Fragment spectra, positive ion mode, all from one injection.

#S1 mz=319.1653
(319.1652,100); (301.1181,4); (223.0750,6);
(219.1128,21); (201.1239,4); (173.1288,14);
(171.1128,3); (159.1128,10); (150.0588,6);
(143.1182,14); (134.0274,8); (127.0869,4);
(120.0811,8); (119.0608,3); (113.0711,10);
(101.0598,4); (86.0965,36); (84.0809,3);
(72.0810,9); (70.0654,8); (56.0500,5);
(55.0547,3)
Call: Ion C17H23N2O4+, likely [M+H]+ of C17H22N2O4; structure open. This scan alone may not settle the call. RT 2.2 min.
Fragment ions: 55.0547: C4H7+ | 56.0500: C3H6N+ | 70.0654: C4H8N+ | 72.0810: C4H10N+ | 84.0809: C5H10N+ | 86.0965: C5H12N+ | 101.0598: C5H9O2+ | 113.0711: C5H9N2O+ | 119.0608: C7H7N2+ | 120.0811: C8H10N+ | 127.0869: C6H11N2O+ | 143.1182: C7H15N2O+ | 159.1128: C7H15N2O2+ | 171.1128: C8H15N2O2+ | 173.1288: C8H17N2O2+ | 201.1239: C9H17N2O3+ | 219.1128: C12H15N2O2+ | 223.0750: C15H11O2+ | 319.1652: C17H23N2O4+ (precursor)

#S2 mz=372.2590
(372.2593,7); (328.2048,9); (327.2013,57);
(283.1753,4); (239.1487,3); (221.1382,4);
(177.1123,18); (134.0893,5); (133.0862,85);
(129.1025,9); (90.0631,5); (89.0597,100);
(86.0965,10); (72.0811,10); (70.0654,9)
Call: Ion C16H38NO8+, likely [M+NH4]+ of C16H34O8; structure open. RT 2.2 min.
Structure candidates for C16H34O8 [M+NH4]+, most likely first: CCOCCOCCOCCOCCOCCOCCOCCO: 0.30 | CCC(O)COCCOCCOCCOCCOCCOCCO: 0.05 | other: 0.65
Fragment ions: 89.0597: C4H9O2+ | 133.0862: C6H13O3+ | 177.1123: C8H17O4+ | 283.1753: C12H27O7+ | 327.2013: C14H31O8+ | 372.2593: C16H38NO8+ (precursor)

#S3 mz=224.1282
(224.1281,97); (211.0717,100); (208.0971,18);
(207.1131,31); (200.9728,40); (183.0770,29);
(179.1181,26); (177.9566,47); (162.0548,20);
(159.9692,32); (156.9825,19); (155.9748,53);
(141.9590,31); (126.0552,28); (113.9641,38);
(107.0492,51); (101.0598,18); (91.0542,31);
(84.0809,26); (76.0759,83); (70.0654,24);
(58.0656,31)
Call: Composition C12H18NO3+; not identified further. This scan alone may not settle the call. RT 2.2 min.

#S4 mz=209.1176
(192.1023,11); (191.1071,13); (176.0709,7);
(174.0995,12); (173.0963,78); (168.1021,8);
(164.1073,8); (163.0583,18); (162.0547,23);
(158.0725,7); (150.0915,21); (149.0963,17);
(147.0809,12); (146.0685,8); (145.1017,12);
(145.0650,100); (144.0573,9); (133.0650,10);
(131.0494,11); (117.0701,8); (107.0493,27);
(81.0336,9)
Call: Ion C12H17O3+, likely [M+H]+ of C12H16O3; structure open. RT 2.2 min.
Fragment ions: 81.0336: C5H5O+ | 107.0493: C7H7O+ | 117.0701: C9H9+ | 131.0494: C9H7O+ | 133.0650: C9H9O+ | 145.0650: C10H9O+ | 145.1017: C11H13+ | 147.0809: C10H11O+ | 149.0963: C10H13O+ | 173.0963: C12H13O+ | 191.1071: C12H15O2+

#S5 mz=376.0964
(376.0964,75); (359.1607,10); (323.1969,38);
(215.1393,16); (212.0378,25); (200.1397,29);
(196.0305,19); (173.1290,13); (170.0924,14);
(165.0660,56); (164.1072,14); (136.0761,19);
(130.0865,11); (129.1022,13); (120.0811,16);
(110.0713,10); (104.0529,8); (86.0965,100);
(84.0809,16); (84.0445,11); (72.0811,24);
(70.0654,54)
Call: Ion C17H18N3O5S+, likely [M+H]+ of C17H17N3O5S; structure open. This scan alone may not settle the call. RT 2.2 min.
Fragment ions: 70.0654: C4H8N+ | 72.0811: C4H10N+ | 84.0445: C4H6NO+ | 84.0809: C5H10N+ | 86.0965: C5H12N+ | 104.0529: C4H10NS+ | 110.0713: C5H8N3+ | 120.0811: C8H10N+ | 130.0865: C6H12NO2+ | 136.0761: C8H10NO+ | 164.1072: C10H14NO+ | 165.0660: C8H9N2O2+ | 170.0924: C7H12N3O2+ | 212.0378: C9H10NO3S+ | 376.0964: C17H18N3O5S+ (precursor)

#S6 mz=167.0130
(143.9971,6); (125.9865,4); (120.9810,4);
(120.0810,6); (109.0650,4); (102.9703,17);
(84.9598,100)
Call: Likely inorganic or metal-containing ion. RT 2.2 min.

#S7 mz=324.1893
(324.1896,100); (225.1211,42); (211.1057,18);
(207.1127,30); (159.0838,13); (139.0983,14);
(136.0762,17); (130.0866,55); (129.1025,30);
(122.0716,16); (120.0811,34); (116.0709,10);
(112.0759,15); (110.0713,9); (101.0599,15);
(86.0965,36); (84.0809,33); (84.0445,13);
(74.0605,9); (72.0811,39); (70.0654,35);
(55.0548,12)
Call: Ion C14H27N3NaO4+, likely [M+Na]+ of C14H27N3O4; structure open. RT 2.2 min.
Fragment ions: 55.0548: C4H7+ | 70.0654: C4H8N+ | 72.0811: C4H10N+ | 74.0605: C3H8NO+ | 84.0445: C4H6NO+ | 84.0809: C5H10N+ | 86.0965: C5H12N+ | 101.0599: C5H9O2+ | 110.0713: C5H8N3+ | 112.0759: C6H10NO+ | 116.0709: C5H10NO2+ | 120.0811: C8H10N+ | 122.0716: C6H8N3+ | 129.1025: C6H13N2O+ | 130.0866: C6H12NO2+ | 136.0762: C8H10NO+ | 207.1127: C11H15N2O2+ | 211.1057: C8H16N2NaO3+ | 225.1211: C9H18N2NaO3+ | 324.1896: C14H27N3NaO4+ (precursor)

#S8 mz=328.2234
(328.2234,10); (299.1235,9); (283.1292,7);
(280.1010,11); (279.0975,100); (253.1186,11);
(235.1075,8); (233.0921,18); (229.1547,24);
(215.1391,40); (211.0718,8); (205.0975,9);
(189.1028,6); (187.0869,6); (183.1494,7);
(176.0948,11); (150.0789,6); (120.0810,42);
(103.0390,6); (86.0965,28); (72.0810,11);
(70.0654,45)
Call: Ion C16H30N3O4+, likely [M+H]+ of C16H29N3O4; structure open. RT 2.2 min.
Fragment ions: 70.0654: C4H8N+ | 72.0810: C4H10N+ | 86.0965: C5H12N+ | 103.0390: C4H7O3+ | 120.0810: C8H10N+ | 176.0948: C10H12N2O+• | 183.1494: C10H19N2O+ | 215.1391: C10H19N2O3+ | 229.1547: C11H21N2O3+ | 328.2234: C16H30N3O4+ (precursor)
